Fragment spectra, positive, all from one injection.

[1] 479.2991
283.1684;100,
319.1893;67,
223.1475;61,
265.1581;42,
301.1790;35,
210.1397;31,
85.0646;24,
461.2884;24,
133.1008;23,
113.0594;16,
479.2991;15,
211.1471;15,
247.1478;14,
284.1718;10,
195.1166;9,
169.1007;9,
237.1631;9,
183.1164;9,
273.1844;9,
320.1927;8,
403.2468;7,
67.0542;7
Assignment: Likely formula C27H42O7 ([M+H]+, ion C27H43O7+). Likely class: Steroids and steroid derivatives. Retention 4.0 min.
Annotated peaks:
- 67.0542 = C5H7+
- 85.0646 = C5H9O+
- 113.0594 = C6H9O2+
- 133.1008 = C10H13+
- 169.1007 = C13H13+
- 183.1164 = C14H15+
- 195.1166 = C15H15+
- 210.1397 = C16H18+•
- 211.1471 = C16H19+
- 223.1475 = C17H19+
- 237.1631 = C18H21+
- 247.1478 = C19H19+
- 273.1844 = C18H25O2+
- 301.1790 = C19H25O3+
- 319.1893 = C19H27O4+
- 403.2468 = C24H35O5+ loss of C3H8O2
- 461.2884 = C27H41O6+ loss of H2O
- 479.2991 = C27H43O7+ precursor

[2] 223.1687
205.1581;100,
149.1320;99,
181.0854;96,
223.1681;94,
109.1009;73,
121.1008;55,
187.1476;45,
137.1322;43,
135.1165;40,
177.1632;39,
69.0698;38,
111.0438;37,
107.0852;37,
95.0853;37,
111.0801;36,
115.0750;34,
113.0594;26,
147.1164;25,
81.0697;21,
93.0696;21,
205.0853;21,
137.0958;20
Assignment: Likely formula C14H22O2 ([M+H]+, ion C14H23O2+). Retention 4.1 min.
Possible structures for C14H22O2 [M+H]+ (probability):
- Kobusone, CC1(C)CC2C(=O)CCC3OC3(C)CCC21 0.05
- CCC1OC(C(C)=CC(C)C=O)CC=C1C 0.04
- CC1C(=O)OC2CC(C)(C3CCC3)CCC21 0.04
- not listed 0.87
Annotated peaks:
- 69.0698 = C5H9+
- 81.0697 = C6H9+
- 93.0696 = C7H9+
- 95.0853 = C7H11+
- 107.0852 = C8H11+
- 109.1009 = C8H13+
- 111.0438 = C6H7O2+
- 111.0801 = C7H11O+
- 113.0594 = C6H9O2+
- 115.0750 = C6H11O2+
- 135.1165 = C10H15+ loss of C4H8O2
- 137.0958 = C9H13O+ loss of C5H10O
- 137.1322 = C10H17+ loss of C4H6O2
- 147.1164 = C11H15+ loss of C3H8O2
- 149.1320 = C11H17+ loss of C3H6O2
- 177.1632 = C13H21+ loss of CH2O2
- 187.1476 = C14H19+ loss of 2 H2O
- 205.1581 = C14H21O+ loss of H2O
- 223.1681 = C14H23O2+ precursor

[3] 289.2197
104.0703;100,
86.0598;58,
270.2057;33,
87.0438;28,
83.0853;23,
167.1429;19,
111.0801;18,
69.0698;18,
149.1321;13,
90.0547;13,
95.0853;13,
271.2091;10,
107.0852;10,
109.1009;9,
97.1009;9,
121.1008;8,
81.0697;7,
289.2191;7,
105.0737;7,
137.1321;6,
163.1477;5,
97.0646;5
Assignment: By mass alone: 97.1009 C7H13+, 87.0438 C4H7O2+, 86.0598 C4H8NO+, 83.0853 C6H11+, 81.0697 C6H9+, 69.0698 C5H9+. Retention 4.1 min.

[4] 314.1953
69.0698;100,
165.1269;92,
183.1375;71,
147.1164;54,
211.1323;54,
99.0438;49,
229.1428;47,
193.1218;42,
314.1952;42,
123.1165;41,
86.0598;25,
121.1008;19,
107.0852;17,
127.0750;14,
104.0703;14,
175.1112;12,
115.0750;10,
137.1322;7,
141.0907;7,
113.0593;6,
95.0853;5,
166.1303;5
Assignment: Tentative composition C16H28NO5+. This scan alone may not settle the call. Retention 4.2 min.
Annotated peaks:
- 69.0698 = C5H9+
- 86.0598 = C4H8NO+
- 95.0853 = C7H11+
- 99.0438 = C5H7O2+
- 104.0703 = C4H10NO2+
- 107.0852 = C8H11+
- 113.0593 = C6H9O2+
- 115.0750 = C6H11O2+
- 127.0750 = C7H11O2+
- 137.1322 = C10H17+
- 141.0907 = C8H13O2+
- 147.1164 = C11H15+
- 165.1269 = C11H17O+
- 183.1375 = C11H19O2+
- 193.1218 = C12H17O2+
- 211.1323 = C12H19O3+
- 229.1428 = C12H21O4+ loss of C4H7NO
- 314.1952 = C16H28NO5+ precursor

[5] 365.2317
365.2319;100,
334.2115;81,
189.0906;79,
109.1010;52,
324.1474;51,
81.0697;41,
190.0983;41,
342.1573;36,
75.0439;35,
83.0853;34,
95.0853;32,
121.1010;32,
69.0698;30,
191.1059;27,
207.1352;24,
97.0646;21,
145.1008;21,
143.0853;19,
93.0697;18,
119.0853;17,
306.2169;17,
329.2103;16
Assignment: Likely formula C21H32O5 ([M+H]+, ion C21H33O5+). Retention 4.3 min.
Annotated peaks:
- 69.0698 = C5H9+
- 75.0439 = C3H7O2+
- 81.0697 = C6H9+
- 83.0853 = C6H11+
- 93.0697 = C7H9+
- 95.0853 = C7H11+
- 97.0646 = C6H9O+
- 109.1010 = C8H13+
- 119.0853 = C9H11+
- 143.0853 = C11H11+
- 145.1008 = C11H13+
- 189.0906 = C12H13O2+
- 190.0983 = C12H14O2+•
- 191.1059 = C12H15O2+
- 329.2103 = C21H29O3+ loss of 2 H2O
- 365.2319 = C21H33O5+ precursor

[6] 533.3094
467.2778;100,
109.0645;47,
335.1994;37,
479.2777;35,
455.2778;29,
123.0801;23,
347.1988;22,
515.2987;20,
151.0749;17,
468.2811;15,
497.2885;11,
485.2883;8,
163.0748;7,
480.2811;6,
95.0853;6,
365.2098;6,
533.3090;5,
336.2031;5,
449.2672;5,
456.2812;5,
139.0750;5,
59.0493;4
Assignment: Likely formula C30H44O8 ([M+H]+, ion C30H45O8+). Retention 4.3 min.
Annotated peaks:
- 59.0493 = C3H7O+
- 95.0853 = C7H11+
- 109.0645 = C7H9O+
- 123.0801 = C8H11O+
- 139.0750 = C8H11O2+
- 151.0749 = C9H11O2+
- 163.0748 = C10H11O2+
- 449.2672 = C29H37O4+ loss of CH8O4
- 455.2778 = C28H39O5+ loss of C2H6O3
- 467.2778 = C29H39O5+ loss of CH6O3
- 479.2777 = C30H39O5+ loss of 3 H2O
- 485.2883 = C29H41O6+ loss of CH4O2
- 497.2885 = C30H41O6+ loss of 2 H2O
- 515.2987 = C30H43O7+ loss of H2O
- 533.3090 = C30H45O8+ precursor

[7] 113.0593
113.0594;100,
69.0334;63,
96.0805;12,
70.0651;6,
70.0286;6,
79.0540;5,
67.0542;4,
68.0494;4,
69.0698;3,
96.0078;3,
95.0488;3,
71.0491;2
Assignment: By mass alone: 79.0540 C6H7+, 70.0286 C3H4NO+, 69.0698 C5H9+, 69.0334 C4H5O+, 68.0494 C4H6N+, 67.0542 C5H7+. Retention 4.4 min.

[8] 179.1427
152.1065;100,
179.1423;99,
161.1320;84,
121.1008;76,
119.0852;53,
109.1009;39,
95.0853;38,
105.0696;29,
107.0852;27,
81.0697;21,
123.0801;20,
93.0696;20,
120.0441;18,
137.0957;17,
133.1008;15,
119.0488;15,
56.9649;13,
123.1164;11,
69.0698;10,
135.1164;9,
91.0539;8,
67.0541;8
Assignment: Ion formula C12H19O+; adduct and structure open. Retention 4.5 min.
Annotated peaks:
- 67.0541 = C5H7+
- 69.0698 = C5H9+
- 81.0697 = C6H9+ loss of C6H10O
- 91.0539 = C7H7+ loss of C5H12O
- 93.0696 = C7H9+ loss of C5H10O
- 95.0853 = C7H11+ loss of C5H8O
- 105.0696 = C8H9+ loss of C4H10O
- 107.0852 = C8H11+ loss of C4H8O
- 109.1009 = C8H13+ loss of C4H6O
- 119.0852 = C9H11+ loss of C3H8O
- 123.0801 = C8H11O+ loss of C4H8
- 133.1008 = C10H13+ loss of C2H6O
- 135.1164 = C10H15+ loss of C2H4O
- 137.0957 = C9H13O+ loss of C3H6
- 161.1320 = C12H17+ loss of H2O
- 179.1423 = C12H19O+ precursor

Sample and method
Organism: Alternaria
Acquired on: Q Exactive
Sample: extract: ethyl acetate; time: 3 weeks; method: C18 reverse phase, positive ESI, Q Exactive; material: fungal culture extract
Study: Chemical and Genetic Fungal Diversity
